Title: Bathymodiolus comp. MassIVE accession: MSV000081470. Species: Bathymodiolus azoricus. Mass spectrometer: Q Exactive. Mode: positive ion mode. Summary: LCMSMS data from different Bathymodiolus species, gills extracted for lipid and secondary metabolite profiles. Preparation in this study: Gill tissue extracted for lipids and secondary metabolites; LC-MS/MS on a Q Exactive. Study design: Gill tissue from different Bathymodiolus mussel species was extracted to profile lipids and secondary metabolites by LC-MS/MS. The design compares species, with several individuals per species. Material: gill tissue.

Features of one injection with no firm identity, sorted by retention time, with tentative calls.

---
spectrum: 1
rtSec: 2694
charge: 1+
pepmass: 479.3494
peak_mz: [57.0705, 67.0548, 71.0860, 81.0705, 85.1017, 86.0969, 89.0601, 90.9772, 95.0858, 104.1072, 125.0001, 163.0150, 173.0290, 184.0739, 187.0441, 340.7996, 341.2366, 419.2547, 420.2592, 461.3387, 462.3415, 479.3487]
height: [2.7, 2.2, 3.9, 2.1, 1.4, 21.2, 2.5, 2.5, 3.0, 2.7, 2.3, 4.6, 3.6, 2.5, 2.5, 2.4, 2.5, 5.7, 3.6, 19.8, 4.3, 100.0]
Ranked ion formulas (unconfirmed): C27H47N2O5+, score 0.21. By mass alone: 104.1072 C5H14NO+, 95.0858 C7H11+, 89.0601 C4H9O2+, 86.0969 C5H12N+, 81.0705 C6H9+, 71.0860 C5H11+, 67.0548 C5H7+, 57.0705 C4H9+.

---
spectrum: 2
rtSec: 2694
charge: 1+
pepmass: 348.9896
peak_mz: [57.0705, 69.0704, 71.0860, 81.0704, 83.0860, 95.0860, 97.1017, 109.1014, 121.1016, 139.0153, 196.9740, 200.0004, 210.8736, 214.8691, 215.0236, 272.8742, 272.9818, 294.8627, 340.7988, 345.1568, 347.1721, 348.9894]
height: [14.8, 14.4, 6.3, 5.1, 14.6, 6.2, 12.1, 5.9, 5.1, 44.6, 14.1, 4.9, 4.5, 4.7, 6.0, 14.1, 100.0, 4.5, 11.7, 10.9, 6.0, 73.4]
Composition C9H18Cl3NaO4P+; not identified further.

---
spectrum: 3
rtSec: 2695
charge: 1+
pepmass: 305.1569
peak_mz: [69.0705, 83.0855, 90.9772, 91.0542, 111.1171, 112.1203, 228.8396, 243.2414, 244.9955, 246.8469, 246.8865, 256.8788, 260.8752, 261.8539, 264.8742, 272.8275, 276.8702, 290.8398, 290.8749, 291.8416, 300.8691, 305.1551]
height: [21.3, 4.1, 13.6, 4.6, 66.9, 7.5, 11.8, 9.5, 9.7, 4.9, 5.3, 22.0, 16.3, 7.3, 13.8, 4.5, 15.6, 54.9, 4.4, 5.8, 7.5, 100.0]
By mass alone: 111.1171 C8H15+, 91.0542 C7H7+, 83.0855 C6H11+, 69.0705 C5H9+.

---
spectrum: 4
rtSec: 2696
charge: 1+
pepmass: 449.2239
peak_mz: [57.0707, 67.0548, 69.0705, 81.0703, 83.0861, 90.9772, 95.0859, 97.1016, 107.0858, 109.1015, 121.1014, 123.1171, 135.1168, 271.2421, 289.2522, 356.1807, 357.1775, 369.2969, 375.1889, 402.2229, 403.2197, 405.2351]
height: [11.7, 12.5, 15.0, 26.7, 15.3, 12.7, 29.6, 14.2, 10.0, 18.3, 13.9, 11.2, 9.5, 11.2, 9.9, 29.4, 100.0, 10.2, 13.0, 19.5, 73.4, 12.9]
Ion formula probably C18H33N4O9+. The call may need more than this one scan. Confidence 0.61.

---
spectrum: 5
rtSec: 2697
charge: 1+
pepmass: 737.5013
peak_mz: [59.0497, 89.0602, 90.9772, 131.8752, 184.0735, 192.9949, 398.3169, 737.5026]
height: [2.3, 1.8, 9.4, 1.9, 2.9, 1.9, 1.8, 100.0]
By mass alone: 89.0602 C4H9O2+, 59.0497 C3H7O+.

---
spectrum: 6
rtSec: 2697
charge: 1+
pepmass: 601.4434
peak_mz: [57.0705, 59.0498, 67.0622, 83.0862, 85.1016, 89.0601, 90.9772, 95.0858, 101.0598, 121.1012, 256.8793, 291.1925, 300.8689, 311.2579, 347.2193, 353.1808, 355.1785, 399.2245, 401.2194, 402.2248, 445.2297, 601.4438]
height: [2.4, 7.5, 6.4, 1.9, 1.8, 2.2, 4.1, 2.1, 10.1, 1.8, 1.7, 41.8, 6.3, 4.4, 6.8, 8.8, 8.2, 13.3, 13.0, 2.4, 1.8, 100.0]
Ion formula probably C35H62NaO6+. A better scan would help confirm this.

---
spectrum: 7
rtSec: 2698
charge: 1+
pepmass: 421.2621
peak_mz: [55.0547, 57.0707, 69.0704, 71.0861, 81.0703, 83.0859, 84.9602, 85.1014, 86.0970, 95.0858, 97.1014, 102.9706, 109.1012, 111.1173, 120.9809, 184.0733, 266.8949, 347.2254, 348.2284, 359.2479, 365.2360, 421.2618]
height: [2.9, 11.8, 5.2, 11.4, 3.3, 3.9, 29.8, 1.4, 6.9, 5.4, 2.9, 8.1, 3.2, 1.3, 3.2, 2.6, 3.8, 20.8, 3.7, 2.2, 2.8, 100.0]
By mass alone: 109.1012 C8H13+, 97.1014 C7H13+, 95.0858 C7H11+, 86.0970 C5H12N+, 83.0859 C6H11+, 81.0703 C6H9+, 71.0861 C5H11+, 69.0704 C5H9+.

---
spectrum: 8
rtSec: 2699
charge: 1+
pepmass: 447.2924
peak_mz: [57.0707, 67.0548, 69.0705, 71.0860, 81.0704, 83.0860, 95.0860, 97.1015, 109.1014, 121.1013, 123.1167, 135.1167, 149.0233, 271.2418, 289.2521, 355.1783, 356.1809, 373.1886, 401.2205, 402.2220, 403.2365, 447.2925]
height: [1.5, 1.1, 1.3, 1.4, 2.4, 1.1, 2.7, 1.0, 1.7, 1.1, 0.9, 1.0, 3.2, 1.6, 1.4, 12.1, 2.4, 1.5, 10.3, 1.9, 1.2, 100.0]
Composition C21H44NaO8+; not identified further. Another ion of the same compound would help confirm this.

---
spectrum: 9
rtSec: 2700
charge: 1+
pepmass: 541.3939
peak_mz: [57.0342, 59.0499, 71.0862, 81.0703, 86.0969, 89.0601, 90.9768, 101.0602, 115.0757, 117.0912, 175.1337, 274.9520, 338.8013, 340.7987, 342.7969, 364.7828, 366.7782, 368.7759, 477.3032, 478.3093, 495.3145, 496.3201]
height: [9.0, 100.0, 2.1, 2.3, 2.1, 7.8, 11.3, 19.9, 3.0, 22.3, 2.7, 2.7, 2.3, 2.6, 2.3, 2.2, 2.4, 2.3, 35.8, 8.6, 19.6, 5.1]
[M+H]+ of C27H56O10; best candidate, uncertain: PPG (9), CC(O)COC(C)COC(C)COC(C)COC(C)COC(C)COC(C)COC(C)COC(C)CO. Confidence 0.60.
Structure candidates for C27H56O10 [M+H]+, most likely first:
  60% PPG (9), CC(O)COC(C)COC(C)COC(C)COC(C)COC(C)COC(C)COC(C)COC(C)CO
  40% something else

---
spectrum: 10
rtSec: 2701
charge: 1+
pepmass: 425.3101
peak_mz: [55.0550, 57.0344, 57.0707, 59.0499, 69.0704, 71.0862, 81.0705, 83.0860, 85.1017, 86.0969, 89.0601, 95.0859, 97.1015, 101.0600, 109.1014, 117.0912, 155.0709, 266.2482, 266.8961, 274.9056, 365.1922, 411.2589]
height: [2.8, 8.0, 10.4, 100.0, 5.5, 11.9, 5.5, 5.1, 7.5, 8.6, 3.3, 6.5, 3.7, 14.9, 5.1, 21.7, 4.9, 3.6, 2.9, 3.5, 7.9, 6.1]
[M+H]+ of C21H44O8; probably PPG (7), CC(O)COC(C)COC(C)COC(C)COC(C)COC(C)COC(C)CO or a near isomer. Confidence 0.88.
Structure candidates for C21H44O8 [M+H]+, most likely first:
  26% PPG (7), CC(O)COC(C)COC(C)COC(C)COC(C)COC(C)COC(C)CO
  6% CC(O)COCC(C)OCC(C)OCC(C)OCC(C)OCC(C)OCC(C)O
  68% something else

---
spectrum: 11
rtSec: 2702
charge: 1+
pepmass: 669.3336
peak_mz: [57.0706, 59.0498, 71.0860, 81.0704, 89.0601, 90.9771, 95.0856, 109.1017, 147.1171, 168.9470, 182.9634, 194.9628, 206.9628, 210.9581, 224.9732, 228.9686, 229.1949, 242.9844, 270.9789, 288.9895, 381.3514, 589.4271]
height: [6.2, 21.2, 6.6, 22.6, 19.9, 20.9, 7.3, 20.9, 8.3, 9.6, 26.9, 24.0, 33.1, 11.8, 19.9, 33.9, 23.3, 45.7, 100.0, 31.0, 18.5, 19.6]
By mass alone: 147.1171 C11H15+, 109.1017 C8H13+, 95.0856 C7H11+, 89.0601 C4H9O2+, 81.0704 C6H9+, 71.0860 C5H11+, 59.0498 C3H7O+, 57.0706 C4H9+.

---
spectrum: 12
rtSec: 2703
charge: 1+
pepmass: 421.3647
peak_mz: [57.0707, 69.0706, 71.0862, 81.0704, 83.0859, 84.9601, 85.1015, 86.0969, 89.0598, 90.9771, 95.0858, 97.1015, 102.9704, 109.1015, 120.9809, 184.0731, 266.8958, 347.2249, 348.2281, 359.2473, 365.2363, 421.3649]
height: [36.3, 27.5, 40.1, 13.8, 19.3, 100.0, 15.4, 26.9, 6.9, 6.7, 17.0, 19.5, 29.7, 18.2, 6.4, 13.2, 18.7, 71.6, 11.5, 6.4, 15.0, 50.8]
By mass alone: 109.1015 C8H13+, 97.1015 C7H13+, 95.0858 C7H11+, 86.0969 C5H12N+, 85.1015 C6H13+, 83.0859 C6H11+, 71.0862 C5H11+, 69.0706 C5H9+.

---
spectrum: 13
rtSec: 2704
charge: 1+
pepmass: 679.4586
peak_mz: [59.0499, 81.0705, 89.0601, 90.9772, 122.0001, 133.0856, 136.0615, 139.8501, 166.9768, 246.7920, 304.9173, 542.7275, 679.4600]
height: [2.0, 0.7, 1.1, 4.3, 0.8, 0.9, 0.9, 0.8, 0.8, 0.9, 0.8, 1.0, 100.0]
Ion formula probably C33H68NaO12+. Another ion of the same compound would help confirm this.

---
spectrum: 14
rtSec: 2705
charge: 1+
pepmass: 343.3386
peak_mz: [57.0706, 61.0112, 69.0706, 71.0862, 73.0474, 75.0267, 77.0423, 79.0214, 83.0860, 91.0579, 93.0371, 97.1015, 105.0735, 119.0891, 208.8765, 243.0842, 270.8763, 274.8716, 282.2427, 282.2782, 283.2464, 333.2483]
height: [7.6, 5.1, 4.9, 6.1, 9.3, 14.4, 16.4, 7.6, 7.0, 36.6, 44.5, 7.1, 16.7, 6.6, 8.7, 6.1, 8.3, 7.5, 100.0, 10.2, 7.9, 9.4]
By mass alone: 97.1015 C7H13+, 83.0860 C6H11+, 71.0862 C5H11+, 57.0706 C4H9+.

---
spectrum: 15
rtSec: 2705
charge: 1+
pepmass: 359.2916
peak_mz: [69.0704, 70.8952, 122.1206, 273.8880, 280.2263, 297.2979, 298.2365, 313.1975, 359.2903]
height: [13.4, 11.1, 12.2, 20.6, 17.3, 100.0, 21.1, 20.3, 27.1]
Composition C22H40NaO2+; not identified further. Another ion of the same compound would help confirm this.

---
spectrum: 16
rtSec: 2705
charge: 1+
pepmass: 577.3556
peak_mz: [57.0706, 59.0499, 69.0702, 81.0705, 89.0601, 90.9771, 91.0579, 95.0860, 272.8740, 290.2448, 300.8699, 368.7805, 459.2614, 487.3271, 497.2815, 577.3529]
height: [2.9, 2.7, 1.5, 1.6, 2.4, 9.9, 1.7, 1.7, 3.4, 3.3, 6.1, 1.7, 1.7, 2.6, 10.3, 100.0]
By mass alone: 95.0860 C7H11+, 89.0601 C4H9O2+, 81.0705 C6H9+, 69.0702 C5H9+, 59.0499 C3H7O+, 57.0706 C4H9+.

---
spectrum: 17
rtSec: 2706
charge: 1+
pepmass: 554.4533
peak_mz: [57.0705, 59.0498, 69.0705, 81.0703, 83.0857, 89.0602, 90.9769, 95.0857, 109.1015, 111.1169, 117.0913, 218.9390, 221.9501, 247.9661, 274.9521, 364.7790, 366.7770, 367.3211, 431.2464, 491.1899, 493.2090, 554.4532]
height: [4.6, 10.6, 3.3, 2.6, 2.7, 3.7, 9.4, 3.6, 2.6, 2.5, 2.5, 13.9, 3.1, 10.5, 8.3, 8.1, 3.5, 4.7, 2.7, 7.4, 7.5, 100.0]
By mass alone: 109.1015 C8H13+, 95.0857 C7H11+, 89.0602 C4H9O2+, 83.0857 C6H11+, 81.0703 C6H9+, 69.0705 C5H9+, 59.0498 C3H7O+, 57.0705 C4H9+.

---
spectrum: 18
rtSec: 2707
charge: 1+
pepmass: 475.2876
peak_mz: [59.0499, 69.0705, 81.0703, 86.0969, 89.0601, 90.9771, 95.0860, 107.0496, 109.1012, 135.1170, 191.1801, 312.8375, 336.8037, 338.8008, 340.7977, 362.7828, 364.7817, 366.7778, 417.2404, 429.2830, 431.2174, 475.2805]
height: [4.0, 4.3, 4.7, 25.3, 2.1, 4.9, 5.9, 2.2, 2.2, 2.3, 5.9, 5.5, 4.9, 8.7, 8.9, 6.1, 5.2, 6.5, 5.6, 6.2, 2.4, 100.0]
Neutral losses: CH2O2 to 429.2830. By mass alone: 135.1170 C10H15+, 109.1012 C8H13+, 107.0496 C7H7O+, 95.0860 C7H11+, 86.0969 C5H12N+, 81.0703 C6H9+, 69.0705 C5H9+, 59.0499 C3H7O+.

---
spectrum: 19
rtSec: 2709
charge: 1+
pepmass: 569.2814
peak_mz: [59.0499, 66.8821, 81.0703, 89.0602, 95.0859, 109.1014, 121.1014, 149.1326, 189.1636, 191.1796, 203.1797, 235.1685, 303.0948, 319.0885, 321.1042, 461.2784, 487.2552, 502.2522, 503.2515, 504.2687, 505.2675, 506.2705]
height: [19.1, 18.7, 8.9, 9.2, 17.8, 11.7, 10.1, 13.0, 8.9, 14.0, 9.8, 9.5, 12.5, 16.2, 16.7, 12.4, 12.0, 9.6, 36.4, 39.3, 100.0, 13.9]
Neutral losses: CH2O2 + H2O to 505.2675. By mass alone: 149.1326 C11H17+, 121.1014 C9H13+, 109.1014 C8H13+, 95.0859 C7H11+, 89.0602 C4H9O2+, 81.0703 C6H9+.

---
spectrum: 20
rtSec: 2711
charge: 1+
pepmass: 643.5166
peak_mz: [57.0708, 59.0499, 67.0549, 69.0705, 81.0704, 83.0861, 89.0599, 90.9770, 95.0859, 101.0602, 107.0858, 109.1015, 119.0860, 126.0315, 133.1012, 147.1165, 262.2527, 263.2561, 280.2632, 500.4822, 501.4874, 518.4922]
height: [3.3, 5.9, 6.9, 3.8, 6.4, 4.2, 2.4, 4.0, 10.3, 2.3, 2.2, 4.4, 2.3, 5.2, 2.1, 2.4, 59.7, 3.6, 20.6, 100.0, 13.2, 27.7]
Fragment formulas: 500.4822 C34H62NO+, 280.2632 C18H34NO+, 262.2527 C18H32N+. [M+H]+ of C36H71N2O5P; a weak lead is CCCCCCCCCC=CCCC=CC(O)C(COP(=O)(O)CCN)NC(=O)CCCCCCCCCCCCCCC or something close to it. Likely class: Sphingolipids. Confidence 0.52.
Structure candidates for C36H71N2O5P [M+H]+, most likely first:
  38% CCCCCCCCCC=CCCC=CC(O)C(COP(=O)(O)CCN)NC(=O)CCCCCCCCCCCCCCC
  62% something else

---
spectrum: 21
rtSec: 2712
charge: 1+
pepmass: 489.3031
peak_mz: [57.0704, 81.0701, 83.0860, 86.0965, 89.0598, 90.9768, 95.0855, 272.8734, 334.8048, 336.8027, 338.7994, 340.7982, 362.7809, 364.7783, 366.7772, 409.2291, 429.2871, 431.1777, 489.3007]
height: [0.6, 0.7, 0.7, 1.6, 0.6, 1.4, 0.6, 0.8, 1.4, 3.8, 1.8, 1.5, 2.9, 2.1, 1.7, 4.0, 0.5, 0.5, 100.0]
By mass alone: 95.0855 C7H11+, 89.0598 C4H9O2+, 86.0965 C5H12N+, 83.0860 C6H11+, 81.0701 C6H9+, 57.0704 C4H9+.

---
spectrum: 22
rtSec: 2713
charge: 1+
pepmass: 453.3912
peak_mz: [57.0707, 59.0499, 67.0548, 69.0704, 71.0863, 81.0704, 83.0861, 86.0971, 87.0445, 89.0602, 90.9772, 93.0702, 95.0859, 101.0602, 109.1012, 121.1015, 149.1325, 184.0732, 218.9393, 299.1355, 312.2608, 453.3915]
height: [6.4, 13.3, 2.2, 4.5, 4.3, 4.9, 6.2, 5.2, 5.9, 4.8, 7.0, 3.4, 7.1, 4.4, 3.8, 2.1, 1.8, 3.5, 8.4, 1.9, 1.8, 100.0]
By mass alone: 95.0859 C7H11+, 89.0602 C4H9O2+, 87.0445 C4H7O2+, 86.0971 C5H12N+, 83.0861 C6H11+, 81.0704 C6H9+, 69.0704 C5H9+, 59.0499 C3H7O+.
